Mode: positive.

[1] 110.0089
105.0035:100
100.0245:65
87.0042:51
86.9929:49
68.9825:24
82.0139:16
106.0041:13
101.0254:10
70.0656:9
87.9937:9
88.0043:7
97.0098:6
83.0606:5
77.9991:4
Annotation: Probably not a sample metabolite as such: magnesium adduct ion, MgC3H4NO2+. Estimated probability 0.96. RT 0.1 min.

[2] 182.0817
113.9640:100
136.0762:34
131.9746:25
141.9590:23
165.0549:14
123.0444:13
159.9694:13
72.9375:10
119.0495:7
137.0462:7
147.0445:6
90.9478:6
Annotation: Neutral losses: NH3 to 165.0549, CH2O2 to 136.0762. Composition C9H12NO3+; not identified further. Some main peaks are unassigned, so the spectrum may be mixed. RT 0.5 min.

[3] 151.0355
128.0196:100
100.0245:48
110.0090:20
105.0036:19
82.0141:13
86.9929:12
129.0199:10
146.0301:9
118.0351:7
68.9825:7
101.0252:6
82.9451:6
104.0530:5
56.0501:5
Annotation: Probably not a sample metabolite as such: magnesium adduct ion, MgC5H7N2O2+. Estimated probability 0.79. RT 0.5 min.

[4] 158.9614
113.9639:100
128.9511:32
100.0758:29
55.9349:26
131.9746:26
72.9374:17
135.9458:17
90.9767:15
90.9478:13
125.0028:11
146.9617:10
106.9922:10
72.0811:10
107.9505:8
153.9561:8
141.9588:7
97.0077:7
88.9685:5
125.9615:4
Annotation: Reads as inorganic or metal-containing ion. Estimated probability 0.80. RT 0.6 min.

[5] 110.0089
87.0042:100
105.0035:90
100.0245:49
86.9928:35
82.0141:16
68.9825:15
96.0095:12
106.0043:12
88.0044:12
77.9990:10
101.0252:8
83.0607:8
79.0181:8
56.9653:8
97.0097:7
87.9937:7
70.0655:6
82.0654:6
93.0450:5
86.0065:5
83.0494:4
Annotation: Probably not a sample metabolite as such: magnesium adduct ion, MgC3H4NO2+. Estimated probability 0.94. RT 0.6 min.

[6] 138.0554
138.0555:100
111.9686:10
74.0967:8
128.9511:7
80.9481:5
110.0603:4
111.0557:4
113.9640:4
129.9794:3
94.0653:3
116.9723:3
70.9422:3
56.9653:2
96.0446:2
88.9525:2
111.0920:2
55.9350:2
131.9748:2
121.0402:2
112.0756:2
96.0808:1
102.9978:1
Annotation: Neutral losses: CO to 110.0603, C2H2O to 96.0446, CO2 to 94.0653. Best ion formula, uncertain: C7H8NO2+. This scan alone may not settle the call. RT 0.6 min.

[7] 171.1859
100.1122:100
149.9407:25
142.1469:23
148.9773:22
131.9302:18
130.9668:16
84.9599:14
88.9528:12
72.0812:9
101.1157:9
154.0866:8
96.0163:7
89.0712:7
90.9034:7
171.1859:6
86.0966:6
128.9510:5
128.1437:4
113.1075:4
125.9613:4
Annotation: Peaks explained: 100.1122 C6H14N+, 86.0966 C5H12N+, 72.0812 C4H10N+. Likely formula C10H22N2 ([M+H]+, ion C10H23N2+). Estimated probability 0.85. RT 0.6 min.
Candidates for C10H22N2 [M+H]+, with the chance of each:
  N,N,N',N'-tetraethylethene-1,2-diamine, CCN(C=CN(CC)CC)CC 16%
  something else 84%

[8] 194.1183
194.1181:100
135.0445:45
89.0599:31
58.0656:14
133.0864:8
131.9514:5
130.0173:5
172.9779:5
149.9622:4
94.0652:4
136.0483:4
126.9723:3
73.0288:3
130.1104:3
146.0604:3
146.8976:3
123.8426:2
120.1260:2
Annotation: Neutral losses: C3H9N to 135.0445. Best ion formula, uncertain: C11H16NO2+. Estimated probability 0.66. RT 0.6 min.
Candidates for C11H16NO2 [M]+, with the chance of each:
  (3-carboxyphenyl)methyl-trimethylazanium, C[N+](C)(C)Cc1cccc(C(=O)O)c1 40%
  (4-carboxyphenyl)methyl-trimethylazanium, C[N+](C)(C)Cc1ccc(C(=O)O)cc1 5%
  something else 55%

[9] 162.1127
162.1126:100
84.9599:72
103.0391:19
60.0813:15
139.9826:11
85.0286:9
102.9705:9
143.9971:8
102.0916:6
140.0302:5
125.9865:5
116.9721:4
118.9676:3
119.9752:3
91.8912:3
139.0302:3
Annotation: Neutral losses: C3H9N to 103.0391. Composition C7H16NO3+; not identified further. RT 0.7 min.

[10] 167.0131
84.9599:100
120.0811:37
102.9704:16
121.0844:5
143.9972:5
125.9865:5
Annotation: Probably not a sample metabolite as such: calcium adduct ion, CaC5H7N2O2+. Estimated probability 0.86. RT 0.7 min.

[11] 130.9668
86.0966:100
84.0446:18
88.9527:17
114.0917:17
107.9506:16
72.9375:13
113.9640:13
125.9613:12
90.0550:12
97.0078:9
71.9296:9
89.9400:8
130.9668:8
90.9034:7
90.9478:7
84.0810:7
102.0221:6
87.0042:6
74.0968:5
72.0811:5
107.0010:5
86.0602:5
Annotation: Probably not a sample metabolite as such: iron adduct ion, FeC2H5NO2+. Estimated probability 0.97. RT 0.7 min.

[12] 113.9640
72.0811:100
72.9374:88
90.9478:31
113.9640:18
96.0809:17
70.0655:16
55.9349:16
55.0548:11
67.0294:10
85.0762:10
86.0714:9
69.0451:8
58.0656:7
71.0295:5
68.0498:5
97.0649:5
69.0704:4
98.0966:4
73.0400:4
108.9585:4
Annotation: Probably not a sample metabolite as such: iron adduct ion, FeC2H4NO+. This scan alone may not settle the call. Estimated probability 0.95. RT 0.7 min.

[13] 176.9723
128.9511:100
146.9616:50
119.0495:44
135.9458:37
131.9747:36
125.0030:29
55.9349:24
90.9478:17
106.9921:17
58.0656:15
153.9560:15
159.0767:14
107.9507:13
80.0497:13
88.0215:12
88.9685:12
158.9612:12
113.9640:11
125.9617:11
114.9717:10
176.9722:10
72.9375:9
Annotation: Reads as inorganic or metal-containing ion. Estimated probability 0.80. RT 0.7 min.

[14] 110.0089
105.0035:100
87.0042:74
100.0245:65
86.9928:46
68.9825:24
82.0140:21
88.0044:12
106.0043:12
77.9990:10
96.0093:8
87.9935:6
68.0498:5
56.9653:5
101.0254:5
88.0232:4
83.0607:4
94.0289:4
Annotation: Probably not a sample metabolite as such: magnesium adduct ion, MgC3H4NO2+. Estimated probability 0.96. RT 0.8 min.

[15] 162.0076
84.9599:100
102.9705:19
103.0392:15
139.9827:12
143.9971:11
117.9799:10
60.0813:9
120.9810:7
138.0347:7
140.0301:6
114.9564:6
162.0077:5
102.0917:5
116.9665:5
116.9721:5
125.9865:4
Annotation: Reads as inorganic or metal-containing ion. Estimated probability 0.80. RT 0.8 min.

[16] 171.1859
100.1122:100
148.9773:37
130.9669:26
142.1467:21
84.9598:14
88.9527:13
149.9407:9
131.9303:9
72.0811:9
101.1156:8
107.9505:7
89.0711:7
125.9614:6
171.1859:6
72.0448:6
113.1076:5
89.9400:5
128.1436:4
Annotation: Likely formula C10H22N2 ([M+H]+, ion C10H23N2+). This scan alone may not settle the call. Estimated probability 0.80. RT 0.8 min.

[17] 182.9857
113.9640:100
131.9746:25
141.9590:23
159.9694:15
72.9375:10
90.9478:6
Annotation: Reads as inorganic or metal-containing ion. Estimated probability 0.80. RT 0.8 min.

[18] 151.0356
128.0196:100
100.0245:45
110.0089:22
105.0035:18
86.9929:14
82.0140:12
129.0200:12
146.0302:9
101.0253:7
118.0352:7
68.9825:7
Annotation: Probably not a sample metabolite as such: magnesium adduct ion, MgC5H7N2O2+. Estimated probability 0.79. RT 0.8 min.

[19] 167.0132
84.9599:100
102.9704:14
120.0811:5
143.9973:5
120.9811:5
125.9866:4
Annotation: Reads as inorganic or metal-containing ion. Estimated probability 0.80. RT 0.8 min.

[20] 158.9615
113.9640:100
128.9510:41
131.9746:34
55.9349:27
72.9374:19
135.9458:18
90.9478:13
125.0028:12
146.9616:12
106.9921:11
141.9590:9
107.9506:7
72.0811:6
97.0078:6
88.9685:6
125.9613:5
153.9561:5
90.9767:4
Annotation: Reads as inorganic or metal-containing ion. Estimated probability 0.80. RT 0.9 min.

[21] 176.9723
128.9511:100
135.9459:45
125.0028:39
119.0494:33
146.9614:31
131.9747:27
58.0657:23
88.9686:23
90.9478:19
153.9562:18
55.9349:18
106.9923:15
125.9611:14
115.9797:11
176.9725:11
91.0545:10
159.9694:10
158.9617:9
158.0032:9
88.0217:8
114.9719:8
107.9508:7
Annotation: Reads as inorganic or metal-containing ion. Estimated probability 0.80. RT 0.9 min.

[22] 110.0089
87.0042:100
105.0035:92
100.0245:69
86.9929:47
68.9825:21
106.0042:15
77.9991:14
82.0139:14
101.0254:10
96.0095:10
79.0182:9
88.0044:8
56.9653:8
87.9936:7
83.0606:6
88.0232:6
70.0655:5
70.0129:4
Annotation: Probably not a sample metabolite as such: magnesium adduct ion, MgC3H4NO2+. Estimated probability 0.96. RT 0.9 min.

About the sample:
Species: Homo sapiens
Acquired on: Q Exactive
Sample: material: serum
Project: U19 T1000 Serum Untargeted Metabolomics
MassIVE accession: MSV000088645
